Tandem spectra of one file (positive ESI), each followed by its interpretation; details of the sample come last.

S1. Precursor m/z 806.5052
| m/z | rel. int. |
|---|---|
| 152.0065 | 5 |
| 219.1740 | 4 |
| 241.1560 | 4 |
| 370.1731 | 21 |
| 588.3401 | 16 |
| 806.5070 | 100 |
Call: [M+Na]+ of C48H69N3O6; a weak lead is CC(C)Cc1cc(Cn2c(=O)n(Cc3cc(CC(C)C)c(O)c(C(C)(C)C)c3)c(=O)n(Cc3cc(CC(C)C)c(O)c(C(C)(C)C)c3)c2=O)cc(C(C)(C)C)c1O or something close to it. Class: Benzene and substituted derivatives. Confidence 0.51. tR 846 s.
Chance of each structure for C48H69N3O6 [M+Na]+: Irganox 3114, CC(C)(C)c1cc(Cn2c(=O)n(Cc3cc(C(C)(C)C)c(O)c(C(C)(C)C)c3)c(=O)n(Cc3cc(C(C)(C)C)c(O)c(C(C)(C)C)c3)c2=O)cc(C(C)(C)C)c1O (0.30); CC(C)Cc1cc(Cn2c(=O)n(Cc3cc(CC(C)C)c(O)c(C(C)(C)C)c3)c(=O)n(Cc3cc(CC(C)C)c(O)c(C(C)(C)C)c3)c2=O)cc(C(C)(C)C)c1O (0.03); none of these (0.67)
Fragment ions: 806.5070 C48H69N3NaO6+ precursor; 370.1731 C18H25N3NaO4+; 241.1560 C15H22NaO+; 219.1740 C15H23O+; 152.0065 C3H3N3NaO3+

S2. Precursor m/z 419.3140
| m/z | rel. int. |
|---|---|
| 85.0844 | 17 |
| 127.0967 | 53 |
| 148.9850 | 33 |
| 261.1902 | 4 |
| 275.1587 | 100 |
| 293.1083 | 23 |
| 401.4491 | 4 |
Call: Best ion formula, uncertain: C26H43O4+. A better scan would help confirm this. Much of the strong signal is not assigned to this ion. tR 858 s.

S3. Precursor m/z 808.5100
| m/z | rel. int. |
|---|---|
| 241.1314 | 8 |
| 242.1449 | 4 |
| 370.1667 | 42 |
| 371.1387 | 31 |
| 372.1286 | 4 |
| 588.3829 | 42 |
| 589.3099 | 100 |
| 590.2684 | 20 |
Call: Best ion formula, uncertain: C48H69N3NaO6+. What was isolated is the M+2 isotope of that ion. Confidence 0.59. tR 851 s.

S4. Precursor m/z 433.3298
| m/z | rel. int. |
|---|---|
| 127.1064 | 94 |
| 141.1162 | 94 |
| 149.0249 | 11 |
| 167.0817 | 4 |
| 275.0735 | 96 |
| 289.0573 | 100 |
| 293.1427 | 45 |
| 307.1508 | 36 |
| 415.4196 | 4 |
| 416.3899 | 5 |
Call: Best ion formula, uncertain: C27H45O4+. A better scan would help confirm this. Much of the strong signal is not assigned to this ion. tR 849 s.

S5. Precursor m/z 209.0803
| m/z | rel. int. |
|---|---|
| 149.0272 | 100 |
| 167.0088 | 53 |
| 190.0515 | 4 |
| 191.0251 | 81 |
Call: Ion formula C11H13O4+; adduct and structure open. A better scan would help confirm this. Much of the strong signal is not assigned to this ion. tR 879 s.

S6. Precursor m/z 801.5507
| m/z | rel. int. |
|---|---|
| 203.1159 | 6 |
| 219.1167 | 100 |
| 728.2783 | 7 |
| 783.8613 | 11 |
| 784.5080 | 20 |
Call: C48H73N4O6+; most likely C48H69N3O6 as [M+NH4]+. No structure assigned. Class: Benzene and substituted derivatives. This ion alone may not settle the call. Confidence 0.74. tR 853 s.
Fragment ions: 219.1167 C17H15+

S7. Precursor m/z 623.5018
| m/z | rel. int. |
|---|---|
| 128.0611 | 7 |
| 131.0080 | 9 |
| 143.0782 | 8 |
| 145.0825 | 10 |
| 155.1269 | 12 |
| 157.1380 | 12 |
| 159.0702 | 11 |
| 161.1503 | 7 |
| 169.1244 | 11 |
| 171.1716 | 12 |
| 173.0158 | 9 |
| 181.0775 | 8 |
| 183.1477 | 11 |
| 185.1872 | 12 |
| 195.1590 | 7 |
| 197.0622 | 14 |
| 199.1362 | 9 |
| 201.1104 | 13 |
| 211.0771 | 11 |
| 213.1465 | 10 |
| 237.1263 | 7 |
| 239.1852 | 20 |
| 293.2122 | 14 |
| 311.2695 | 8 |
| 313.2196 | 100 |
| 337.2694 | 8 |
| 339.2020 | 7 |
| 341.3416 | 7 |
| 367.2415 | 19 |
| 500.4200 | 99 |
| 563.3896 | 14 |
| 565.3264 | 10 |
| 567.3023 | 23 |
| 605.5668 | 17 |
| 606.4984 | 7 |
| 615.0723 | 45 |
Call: Ion formula C41H67O4+; adduct and structure open. A better scan would help confirm this. Much of the strong signal is not assigned to this ion. tR 877 s.

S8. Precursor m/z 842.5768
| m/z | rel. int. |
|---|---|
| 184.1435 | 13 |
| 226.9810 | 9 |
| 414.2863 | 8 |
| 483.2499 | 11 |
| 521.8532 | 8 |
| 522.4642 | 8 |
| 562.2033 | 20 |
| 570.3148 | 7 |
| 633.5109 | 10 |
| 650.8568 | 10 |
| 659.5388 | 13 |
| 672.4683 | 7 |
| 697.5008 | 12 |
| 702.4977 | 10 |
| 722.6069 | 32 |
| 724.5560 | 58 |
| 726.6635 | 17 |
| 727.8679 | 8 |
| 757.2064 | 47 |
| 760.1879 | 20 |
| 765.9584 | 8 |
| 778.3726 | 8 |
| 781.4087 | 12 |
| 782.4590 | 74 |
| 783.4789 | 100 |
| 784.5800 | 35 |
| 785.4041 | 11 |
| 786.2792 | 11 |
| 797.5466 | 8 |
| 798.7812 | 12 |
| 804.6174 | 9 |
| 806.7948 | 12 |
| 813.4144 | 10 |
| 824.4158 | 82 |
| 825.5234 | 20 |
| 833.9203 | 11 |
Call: Best ion formula, uncertain: C50H76N5O6+. This ion alone may not settle the call. tR 862 s.

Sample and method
Organism: Homo sapiens
Instrument: LTQ Velos ETD
Method: LC-MS/MS lipidomics, positive mode
Material: blood plasma
Clinical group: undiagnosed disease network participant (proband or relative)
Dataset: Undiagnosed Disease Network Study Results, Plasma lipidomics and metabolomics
